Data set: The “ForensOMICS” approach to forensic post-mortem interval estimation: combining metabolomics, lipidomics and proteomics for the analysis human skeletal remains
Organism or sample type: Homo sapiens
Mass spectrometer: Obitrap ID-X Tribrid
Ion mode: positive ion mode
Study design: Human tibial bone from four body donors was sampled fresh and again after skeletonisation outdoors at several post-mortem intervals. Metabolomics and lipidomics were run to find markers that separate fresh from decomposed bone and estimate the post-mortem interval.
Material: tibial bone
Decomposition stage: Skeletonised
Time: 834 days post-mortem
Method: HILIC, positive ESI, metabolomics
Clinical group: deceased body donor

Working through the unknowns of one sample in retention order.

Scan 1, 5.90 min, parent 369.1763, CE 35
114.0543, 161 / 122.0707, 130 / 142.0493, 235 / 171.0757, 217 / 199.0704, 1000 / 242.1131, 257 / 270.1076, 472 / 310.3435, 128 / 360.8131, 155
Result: Ion formula probably C26H26P+. May be an in-source fragment. Some main peaks are unassigned, so the spectrum may be mixed.

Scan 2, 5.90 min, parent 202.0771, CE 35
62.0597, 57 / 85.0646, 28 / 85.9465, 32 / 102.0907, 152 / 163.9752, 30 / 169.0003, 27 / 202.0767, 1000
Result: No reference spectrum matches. No confident formula.

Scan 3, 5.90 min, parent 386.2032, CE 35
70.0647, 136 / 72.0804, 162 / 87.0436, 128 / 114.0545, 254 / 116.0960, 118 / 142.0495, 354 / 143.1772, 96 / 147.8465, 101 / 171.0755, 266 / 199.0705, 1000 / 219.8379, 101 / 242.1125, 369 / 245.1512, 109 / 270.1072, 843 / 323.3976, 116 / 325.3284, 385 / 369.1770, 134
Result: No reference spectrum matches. No confident formula. Losses from the precursor: NH3 to 369.1770.
